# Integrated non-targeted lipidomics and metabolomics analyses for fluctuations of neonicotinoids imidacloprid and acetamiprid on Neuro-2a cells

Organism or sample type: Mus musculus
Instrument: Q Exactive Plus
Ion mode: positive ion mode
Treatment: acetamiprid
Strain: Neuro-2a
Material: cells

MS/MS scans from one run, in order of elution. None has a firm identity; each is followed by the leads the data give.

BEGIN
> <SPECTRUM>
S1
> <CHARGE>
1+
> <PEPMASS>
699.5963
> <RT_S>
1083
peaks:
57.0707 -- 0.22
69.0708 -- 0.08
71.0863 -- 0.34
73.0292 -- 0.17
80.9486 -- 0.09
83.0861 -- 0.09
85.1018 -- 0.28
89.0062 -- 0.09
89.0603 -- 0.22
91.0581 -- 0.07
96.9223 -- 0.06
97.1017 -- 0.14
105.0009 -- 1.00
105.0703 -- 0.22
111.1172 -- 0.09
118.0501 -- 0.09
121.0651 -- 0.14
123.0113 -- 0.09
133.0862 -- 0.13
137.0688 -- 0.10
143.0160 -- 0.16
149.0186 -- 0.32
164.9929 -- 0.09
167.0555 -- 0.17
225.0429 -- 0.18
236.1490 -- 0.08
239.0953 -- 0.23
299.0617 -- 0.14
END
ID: By mass alone: 133.0862 C6H13O3+, 121.0651 C8H9O+, 118.0501 C4H8NO3+, 111.1172 C8H15+, 105.0703 C8H9+, 97.1017 C7H13+, 89.0603 C4H9O2+, 85.1018 C6H13+, 83.0861 C6H11+, 73.0292 C3H5O2+, 71.0863 C5H11+, 69.0708 C5H9+, 57.0707 C4H9+. Commonly read as 89.0603 (polyethylene glycol unit), though other structures fit. No formula scored well. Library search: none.

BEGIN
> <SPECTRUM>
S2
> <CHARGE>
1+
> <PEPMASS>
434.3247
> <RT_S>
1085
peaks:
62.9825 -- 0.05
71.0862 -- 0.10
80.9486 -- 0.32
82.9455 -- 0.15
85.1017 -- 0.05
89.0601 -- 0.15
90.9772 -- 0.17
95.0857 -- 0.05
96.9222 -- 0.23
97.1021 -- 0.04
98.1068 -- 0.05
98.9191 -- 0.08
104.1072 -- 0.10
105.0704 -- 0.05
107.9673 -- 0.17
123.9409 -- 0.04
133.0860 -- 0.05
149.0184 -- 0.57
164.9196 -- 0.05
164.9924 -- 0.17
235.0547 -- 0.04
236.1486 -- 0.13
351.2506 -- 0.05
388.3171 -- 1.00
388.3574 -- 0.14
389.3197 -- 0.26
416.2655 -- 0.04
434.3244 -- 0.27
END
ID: By mass alone: 104.1072 C5H14NO+, 95.0857 C7H11+, 89.0601 C4H9O2+, 85.1017 C6H13+, 71.0862 C5H11+. Commonly read as 89.0601 (polyethylene glycol unit), though other structures fit. No formula scored well. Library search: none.

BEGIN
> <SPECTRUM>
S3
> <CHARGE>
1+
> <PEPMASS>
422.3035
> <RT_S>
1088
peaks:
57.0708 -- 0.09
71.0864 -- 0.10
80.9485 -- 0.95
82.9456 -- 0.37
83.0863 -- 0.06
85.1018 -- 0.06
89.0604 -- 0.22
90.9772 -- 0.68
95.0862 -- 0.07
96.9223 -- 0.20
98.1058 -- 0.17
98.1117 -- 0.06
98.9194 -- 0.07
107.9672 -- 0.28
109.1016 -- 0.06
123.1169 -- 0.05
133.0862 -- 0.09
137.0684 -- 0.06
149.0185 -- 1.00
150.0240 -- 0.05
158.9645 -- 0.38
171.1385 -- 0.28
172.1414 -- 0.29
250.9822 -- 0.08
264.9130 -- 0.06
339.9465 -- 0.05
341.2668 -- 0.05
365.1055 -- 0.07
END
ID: By mass alone: 171.1385 C10H19O2+, 133.0862 C6H13O3+, 109.1016 C8H13+, 95.0862 C7H11+, 89.0604 C4H9O2+, 85.1018 C6H13+, 83.0863 C6H11+, 71.0864 C5H11+, 57.0708 C4H9+. Commonly read as 89.0604 (polyethylene glycol unit), though other structures fit. No formula scored well. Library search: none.

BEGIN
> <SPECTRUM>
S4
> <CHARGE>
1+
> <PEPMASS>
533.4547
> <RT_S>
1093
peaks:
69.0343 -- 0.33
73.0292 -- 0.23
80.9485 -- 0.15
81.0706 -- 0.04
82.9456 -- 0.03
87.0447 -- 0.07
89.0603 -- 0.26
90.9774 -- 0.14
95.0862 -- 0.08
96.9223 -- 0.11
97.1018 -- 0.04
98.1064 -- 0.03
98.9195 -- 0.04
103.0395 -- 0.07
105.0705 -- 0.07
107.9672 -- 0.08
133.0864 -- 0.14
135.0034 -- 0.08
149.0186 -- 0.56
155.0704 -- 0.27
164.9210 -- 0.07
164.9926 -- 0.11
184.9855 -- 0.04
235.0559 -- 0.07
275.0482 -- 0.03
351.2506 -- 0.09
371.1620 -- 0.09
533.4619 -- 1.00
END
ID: By mass alone: 133.0864 C6H13O3+, 105.0705 C8H9+, 103.0395 C4H7O3+, 97.1018 C7H13+, 95.0862 C7H11+, 89.0603 C4H9O2+, 87.0447 C4H7O2+, 81.0706 C6H9+, 73.0292 C3H5O2+, 69.0343 C4H5O+. Commonly read as 133.0864 (polyethylene glycol unit), 89.0603 (polyethylene glycol unit), though other structures fit. No formula scored well. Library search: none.

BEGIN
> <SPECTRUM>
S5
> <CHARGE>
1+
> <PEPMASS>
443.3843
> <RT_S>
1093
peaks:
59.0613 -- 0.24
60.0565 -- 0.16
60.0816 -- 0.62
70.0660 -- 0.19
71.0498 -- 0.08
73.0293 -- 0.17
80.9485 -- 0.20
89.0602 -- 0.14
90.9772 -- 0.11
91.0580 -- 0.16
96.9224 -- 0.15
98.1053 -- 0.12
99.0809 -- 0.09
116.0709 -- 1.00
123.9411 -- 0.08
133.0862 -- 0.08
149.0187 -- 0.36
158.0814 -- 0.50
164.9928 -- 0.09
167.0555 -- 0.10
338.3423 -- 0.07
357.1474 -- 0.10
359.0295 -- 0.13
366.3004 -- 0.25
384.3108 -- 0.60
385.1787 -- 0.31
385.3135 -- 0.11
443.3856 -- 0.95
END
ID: Candidate ion formulas, none certain: C25H51N2O4+ (score 0.61, explains 55%). The first would be C25H50N2O4 as [M+H]+. Under C25H51N2O4+: main product ions: 384.3108 C22H42NO4+, 366.3004 C22H40NO3+, 338.3423 C22H44NO+, 158.0814 C7H12NO3+, 116.0709 C5H10NO2+, 99.0809 C6H11O+, 73.0293 C3H5O2+, 71.0498 C4H7O+, 70.0660 C4H8N+, 60.0816 C3H10N+, 59.0613 C2H7N2+. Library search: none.

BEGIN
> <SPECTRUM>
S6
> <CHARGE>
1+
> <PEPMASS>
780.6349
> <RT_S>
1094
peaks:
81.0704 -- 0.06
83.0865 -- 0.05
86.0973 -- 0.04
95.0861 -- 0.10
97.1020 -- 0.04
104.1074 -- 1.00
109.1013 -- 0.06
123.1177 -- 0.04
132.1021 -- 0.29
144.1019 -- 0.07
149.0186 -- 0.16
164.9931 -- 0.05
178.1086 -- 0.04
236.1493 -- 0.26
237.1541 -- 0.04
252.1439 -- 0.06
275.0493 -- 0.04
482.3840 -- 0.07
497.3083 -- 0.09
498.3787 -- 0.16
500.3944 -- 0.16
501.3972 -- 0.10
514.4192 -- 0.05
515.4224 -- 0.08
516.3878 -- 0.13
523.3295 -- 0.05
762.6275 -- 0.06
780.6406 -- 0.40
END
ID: Likely formula C46H85NO8 ([M+H]+, ion C46H86NO8+).
Fragment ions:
- m/z 81.0704 C6H9+
- m/z 83.0865 C6H11+
- m/z 86.0973 C5H12N+
- m/z 95.0861 C7H11+
- m/z 97.1020 C7H13+
- m/z 104.1074 C5H14NO+
- m/z 109.1013 C8H13+
- m/z 132.1021 C6H14NO2+
- m/z 144.1019 C7H14NO2+
- m/z 236.1493 C10H22NO5+
- m/z 482.3840 C28H52NO5+
- m/z 498.3787 C28H52NO6+
- m/z 500.3944 C28H54NO6+
- m/z 762.6275 C46H84NO7+ (loss of H2O)
- m/z 780.6406 C46H86NO8+ (precursor)

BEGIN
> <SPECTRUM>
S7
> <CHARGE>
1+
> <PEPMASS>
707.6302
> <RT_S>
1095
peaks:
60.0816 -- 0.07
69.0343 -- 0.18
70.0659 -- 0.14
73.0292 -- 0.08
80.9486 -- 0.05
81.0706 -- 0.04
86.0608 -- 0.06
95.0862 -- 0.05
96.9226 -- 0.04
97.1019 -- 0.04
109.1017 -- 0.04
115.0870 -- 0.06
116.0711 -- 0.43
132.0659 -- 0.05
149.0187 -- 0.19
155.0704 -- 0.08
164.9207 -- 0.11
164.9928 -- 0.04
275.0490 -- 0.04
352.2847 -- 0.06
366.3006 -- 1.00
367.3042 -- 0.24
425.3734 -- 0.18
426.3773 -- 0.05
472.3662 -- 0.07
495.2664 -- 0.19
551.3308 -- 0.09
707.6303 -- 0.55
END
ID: Candidate ion formulas, none certain: C43H83N2O5+ (score 0.74, explains 61%). Under C43H83N2O5+: fragment formulas: 366.3006 C22H40NO3+, 352.2847 C21H38NO3+, 155.0704 C8H11O3+, 132.0659 C5H10NO3+, 116.0711 C5H10NO2+, 115.0870 C5H11N2O+, 109.1017 C8H13+, 95.0862 C7H11+, 86.0608 C4H8NO+, 81.0706 C6H9+, 73.0292 C3H5O2+, 70.0659 C4H8N+, 69.0343 C4H5O+, 60.0816 C3H10N+. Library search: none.

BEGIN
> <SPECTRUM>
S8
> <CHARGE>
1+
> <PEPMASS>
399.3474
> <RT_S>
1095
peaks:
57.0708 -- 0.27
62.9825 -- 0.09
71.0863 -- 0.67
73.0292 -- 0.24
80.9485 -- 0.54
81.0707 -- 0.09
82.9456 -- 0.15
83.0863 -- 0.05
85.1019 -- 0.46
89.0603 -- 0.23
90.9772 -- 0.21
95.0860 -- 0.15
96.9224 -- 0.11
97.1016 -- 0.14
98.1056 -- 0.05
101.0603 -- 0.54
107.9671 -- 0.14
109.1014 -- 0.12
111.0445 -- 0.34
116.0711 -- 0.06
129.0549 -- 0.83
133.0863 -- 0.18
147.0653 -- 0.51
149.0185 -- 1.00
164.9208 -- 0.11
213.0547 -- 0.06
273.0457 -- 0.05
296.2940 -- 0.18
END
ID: Likely formula C24H46O4 ([M+H]+, ion C24H47O4+). Likely class: Fatty Acyls.
Fragment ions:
- m/z 57.0708 C4H9+
- m/z 71.0863 C5H11+
- m/z 73.0292 C3H5O2+
- m/z 81.0707 C6H9+
- m/z 83.0863 C6H11+
- m/z 85.1019 C6H13+
- m/z 95.0860 C7H11+
- m/z 97.1016 C7H13+
- m/z 101.0603 C5H9O2+
- m/z 109.1014 C8H13+
- m/z 111.0445 C6H7O2+
- m/z 129.0549 C6H9O3+
- m/z 147.0653 C6H11O4+
Candidates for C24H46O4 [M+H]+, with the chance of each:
- bis(7-methyloctyl) hexanedioate, CC(C)CCCCCCOC(=O)CCCCC(=O)OCCCCCCC(C)C 0.17
- 6-(16-methylheptadecoxy)-6-oxohexanoic acid, CC(C)CCCCCCCCCCCCCCCOC(=O)CCCCC(=O)O 0.05
- dinonyl hexanedioate, CCCCCCCCCOC(=O)CCCCC(=O)OCCCCCCCCC 0.03
- 6-octadecoxy-6-oxohexanoic acid, CCCCCCCCCCCCCCCCCCOC(=O)CCCCC(=O)O 0.03
- none of these 0.72

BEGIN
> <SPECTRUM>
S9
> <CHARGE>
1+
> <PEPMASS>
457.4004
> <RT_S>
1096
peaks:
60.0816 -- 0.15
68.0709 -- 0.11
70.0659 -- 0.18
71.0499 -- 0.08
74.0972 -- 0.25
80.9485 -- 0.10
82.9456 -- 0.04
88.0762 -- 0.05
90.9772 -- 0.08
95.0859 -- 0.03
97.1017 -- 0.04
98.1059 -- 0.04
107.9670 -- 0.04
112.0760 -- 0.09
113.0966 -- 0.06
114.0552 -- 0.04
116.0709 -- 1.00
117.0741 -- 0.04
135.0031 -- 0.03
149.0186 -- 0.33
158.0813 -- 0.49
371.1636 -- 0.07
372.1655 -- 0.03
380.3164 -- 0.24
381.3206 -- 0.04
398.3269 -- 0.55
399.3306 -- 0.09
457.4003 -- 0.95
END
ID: By mass alone: 116.0709 C5H10NO2+, 113.0966 C7H13O+, 112.0760 C6H10NO+, 88.0762 C4H10NO+, 74.0972 C4H12N+, 71.0499 C4H7O+, 70.0659 C4H8N+, 60.0816 C3H10N+. Commonly read as 70.0659 (proline immonium), though other structures fit. Candidate ion formulas, none certain: C26H53N2O4+ (score 0.47, explains 66%). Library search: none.

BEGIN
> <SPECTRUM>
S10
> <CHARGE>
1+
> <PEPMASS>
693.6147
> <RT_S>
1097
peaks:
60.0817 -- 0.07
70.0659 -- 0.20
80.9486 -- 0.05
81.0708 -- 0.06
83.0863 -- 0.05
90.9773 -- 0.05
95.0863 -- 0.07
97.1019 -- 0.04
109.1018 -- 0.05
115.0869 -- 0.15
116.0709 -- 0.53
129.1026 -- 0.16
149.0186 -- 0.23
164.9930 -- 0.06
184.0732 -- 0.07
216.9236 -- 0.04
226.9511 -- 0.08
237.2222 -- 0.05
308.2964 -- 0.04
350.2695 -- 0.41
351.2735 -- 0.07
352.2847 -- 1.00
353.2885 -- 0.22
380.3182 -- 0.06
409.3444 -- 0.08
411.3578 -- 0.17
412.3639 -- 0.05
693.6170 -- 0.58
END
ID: Candidate ion formulas, none certain: C42H81N2O5+ (score 0.69, explains 77%). Under C42H81N2O5+: peaks explained: 411.3578 C24H47N2O3+, 409.3444 C24H45N2O3+, 380.3182 C23H42NO3+, 352.2847 C21H38NO3+, 350.2695 C21H36NO3+, 308.2964 C20H38NO+, 237.2222 C16H29O+, 129.1026 C6H13N2O+, 116.0709 C5H10NO2+, 115.0869 C5H11N2O+, 109.1018 C8H13+, 97.1019 C7H13+, 95.0863 C7H11+, 83.0863 C6H11+, 81.0708 C6H9+, 70.0659 C4H8N+, 60.0817 C3H10N+. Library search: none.

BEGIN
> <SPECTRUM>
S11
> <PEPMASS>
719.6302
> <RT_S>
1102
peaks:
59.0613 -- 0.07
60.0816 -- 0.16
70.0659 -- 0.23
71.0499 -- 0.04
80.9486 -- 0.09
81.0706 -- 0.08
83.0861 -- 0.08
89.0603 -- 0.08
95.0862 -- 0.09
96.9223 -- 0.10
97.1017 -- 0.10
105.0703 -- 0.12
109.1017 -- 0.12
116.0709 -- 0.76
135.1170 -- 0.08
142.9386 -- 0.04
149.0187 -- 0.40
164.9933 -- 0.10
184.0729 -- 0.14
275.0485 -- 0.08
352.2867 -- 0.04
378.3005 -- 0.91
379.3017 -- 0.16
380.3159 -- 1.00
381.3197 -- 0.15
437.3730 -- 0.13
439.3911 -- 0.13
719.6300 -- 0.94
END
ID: By mass alone: 135.1170 C10H15+, 116.0709 C5H10NO2+, 109.1017 C8H13+, 105.0703 C8H9+, 97.1017 C7H13+, 95.0862 C7H11+, 89.0603 C4H9O2+, 83.0861 C6H11+, 81.0706 C6H9+, 70.0659 C4H8N+, 60.0816 C3H10N+. Commonly read as 70.0659 (proline immonium), though other structures fit. Candidate ion formulas, none certain: C44H83N2O5+ (score 0.44, explains 75%). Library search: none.

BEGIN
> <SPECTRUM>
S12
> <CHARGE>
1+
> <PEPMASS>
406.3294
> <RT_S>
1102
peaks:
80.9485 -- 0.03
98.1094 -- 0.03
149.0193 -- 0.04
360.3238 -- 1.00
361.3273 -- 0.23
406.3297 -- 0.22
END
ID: Tentative composition C23H45NNaO3+. A better scan would help confirm this.
Fragment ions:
- m/z 360.3238 C22H43NNaO+ (loss of CH2O2)
- m/z 406.3297 C23H45NNaO3+ (precursor)
Candidates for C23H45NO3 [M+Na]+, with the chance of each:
- Serinolamide A, CCCCCCCCCCCCCC=CCCC(=O)N(C)C(CO)COC 0.19
- 11-(dodecanoylamino)undecanoic acid, CCCCCCCCCCCC(=O)NCCCCCCCCCCC(=O)O 0.03
- none of these 0.78

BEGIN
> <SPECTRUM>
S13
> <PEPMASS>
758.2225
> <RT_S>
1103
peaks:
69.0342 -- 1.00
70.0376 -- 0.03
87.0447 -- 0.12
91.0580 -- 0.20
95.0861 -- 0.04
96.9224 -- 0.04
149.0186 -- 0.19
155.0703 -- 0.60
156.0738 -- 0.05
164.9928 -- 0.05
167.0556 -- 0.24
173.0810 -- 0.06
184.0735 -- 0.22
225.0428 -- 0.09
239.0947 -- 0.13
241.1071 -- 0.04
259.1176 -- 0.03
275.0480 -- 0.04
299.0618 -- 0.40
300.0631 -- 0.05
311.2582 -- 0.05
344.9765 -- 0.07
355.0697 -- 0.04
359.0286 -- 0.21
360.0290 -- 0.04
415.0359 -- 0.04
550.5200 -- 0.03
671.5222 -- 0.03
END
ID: Likely siloxane background ion.

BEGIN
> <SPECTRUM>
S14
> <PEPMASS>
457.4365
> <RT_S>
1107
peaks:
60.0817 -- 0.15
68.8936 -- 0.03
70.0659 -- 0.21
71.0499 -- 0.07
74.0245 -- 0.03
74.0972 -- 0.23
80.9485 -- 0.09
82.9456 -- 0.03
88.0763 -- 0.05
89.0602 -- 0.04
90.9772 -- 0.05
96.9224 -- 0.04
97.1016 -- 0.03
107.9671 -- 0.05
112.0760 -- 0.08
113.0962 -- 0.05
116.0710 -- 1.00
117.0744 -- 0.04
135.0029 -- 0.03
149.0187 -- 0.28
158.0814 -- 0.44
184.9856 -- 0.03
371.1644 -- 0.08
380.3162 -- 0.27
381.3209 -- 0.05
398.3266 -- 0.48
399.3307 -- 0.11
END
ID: By mass alone: 116.0710 C5H10NO2+, 112.0760 C6H10NO+, 88.0763 C4H10NO+, 74.0972 C4H12N+, 71.0499 C4H7O+, 70.0659 C4H8N+, 60.0817 C3H10N+. Commonly read as 70.0659 (proline immonium), though other structures fit. No formula scored well. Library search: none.

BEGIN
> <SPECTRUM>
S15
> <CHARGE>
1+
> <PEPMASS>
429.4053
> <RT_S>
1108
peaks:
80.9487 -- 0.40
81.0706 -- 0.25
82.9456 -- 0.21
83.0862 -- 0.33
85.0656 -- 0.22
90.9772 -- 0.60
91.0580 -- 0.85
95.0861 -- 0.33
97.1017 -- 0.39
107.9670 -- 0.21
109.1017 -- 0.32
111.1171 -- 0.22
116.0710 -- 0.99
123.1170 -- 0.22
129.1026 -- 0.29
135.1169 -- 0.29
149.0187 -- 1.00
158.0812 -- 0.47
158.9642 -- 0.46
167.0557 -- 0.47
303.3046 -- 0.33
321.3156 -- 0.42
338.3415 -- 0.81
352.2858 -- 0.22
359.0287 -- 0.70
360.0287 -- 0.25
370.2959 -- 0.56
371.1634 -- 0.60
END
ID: By mass alone: 135.1169 C10H15+, 129.1026 C6H13N2O+, 116.0710 C5H10NO2+, 111.1171 C8H15+, 109.1017 C8H13+, 97.1017 C7H13+, 95.0861 C7H11+, 85.0656 C5H9O+, 83.0862 C6H11+, 81.0706 C6H9+. No formula scored well. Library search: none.

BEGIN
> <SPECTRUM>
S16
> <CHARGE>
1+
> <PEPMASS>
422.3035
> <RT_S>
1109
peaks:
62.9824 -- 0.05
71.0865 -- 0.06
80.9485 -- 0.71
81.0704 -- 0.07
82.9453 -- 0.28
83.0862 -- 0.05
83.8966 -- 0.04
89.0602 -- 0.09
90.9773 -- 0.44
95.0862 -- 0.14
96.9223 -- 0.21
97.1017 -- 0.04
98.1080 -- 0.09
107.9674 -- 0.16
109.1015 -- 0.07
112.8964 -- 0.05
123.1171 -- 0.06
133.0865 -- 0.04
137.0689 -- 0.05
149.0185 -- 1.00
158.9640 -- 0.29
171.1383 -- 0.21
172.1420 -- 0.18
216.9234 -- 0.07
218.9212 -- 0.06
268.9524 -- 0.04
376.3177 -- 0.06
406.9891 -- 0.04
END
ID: By mass alone: 109.1015 C8H13+, 95.0862 C7H11+, 89.0602 C4H9O2+, 81.0704 C6H9+, 71.0865 C5H11+. No formula scored well. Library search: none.

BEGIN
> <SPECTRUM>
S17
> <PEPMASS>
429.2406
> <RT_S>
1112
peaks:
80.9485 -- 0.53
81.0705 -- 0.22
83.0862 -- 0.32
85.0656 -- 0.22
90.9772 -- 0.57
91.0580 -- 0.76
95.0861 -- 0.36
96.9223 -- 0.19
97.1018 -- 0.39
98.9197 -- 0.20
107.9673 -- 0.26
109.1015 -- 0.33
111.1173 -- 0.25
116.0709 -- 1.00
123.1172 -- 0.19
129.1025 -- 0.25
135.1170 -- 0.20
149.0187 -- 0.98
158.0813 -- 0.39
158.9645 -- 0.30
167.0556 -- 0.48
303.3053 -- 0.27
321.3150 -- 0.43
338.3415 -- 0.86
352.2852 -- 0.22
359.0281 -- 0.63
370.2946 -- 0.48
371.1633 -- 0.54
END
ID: By mass alone: 135.1170 C10H15+, 129.1025 C6H13N2O+, 116.0709 C5H10NO2+, 111.1173 C8H15+, 109.1015 C8H13+, 97.1018 C7H13+, 95.0861 C7H11+, 85.0656 C5H9O+, 83.0862 C6H11+, 81.0705 C6H9+. No formula scored well. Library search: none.

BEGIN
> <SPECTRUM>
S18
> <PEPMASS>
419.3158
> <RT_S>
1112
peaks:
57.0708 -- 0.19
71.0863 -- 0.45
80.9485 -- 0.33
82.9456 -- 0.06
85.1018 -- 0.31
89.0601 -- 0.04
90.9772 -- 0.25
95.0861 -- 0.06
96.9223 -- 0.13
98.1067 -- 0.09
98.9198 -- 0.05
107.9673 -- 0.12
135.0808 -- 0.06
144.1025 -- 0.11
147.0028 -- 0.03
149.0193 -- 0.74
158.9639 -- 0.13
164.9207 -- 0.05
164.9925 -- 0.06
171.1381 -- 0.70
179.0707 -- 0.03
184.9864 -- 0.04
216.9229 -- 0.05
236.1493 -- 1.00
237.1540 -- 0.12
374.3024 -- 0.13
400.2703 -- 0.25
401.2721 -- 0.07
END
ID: By mass alone: 144.1025 C7H14NO2+, 135.0808 C9H11O+, 95.0861 C7H11+, 85.1018 C6H13+, 71.0863 C5H11+, 57.0708 C4H9+. No formula scored well. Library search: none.

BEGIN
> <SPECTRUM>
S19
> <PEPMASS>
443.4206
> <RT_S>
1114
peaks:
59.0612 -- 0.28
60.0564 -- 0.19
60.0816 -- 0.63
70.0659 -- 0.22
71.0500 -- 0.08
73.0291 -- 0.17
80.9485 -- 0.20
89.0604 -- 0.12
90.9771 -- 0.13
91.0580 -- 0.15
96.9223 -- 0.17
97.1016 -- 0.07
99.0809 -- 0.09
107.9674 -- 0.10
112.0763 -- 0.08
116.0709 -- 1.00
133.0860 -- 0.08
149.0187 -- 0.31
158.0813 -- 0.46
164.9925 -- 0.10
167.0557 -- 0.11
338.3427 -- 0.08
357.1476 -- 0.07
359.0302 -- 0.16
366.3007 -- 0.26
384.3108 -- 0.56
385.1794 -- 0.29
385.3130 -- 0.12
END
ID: By mass alone: 116.0709 C5H10NO2+, 112.0763 C6H10NO+, 99.0809 C6H11O+, 97.1016 C7H13+, 89.0604 C4H9O2+, 73.0291 C3H5O2+, 71.0500 C4H7O+, 70.0659 C4H8N+, 60.0816 C3H10N+, 59.0612 C2H7N2+. Commonly read as 70.0659 (proline immonium), though other structures fit. No formula scored well. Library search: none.
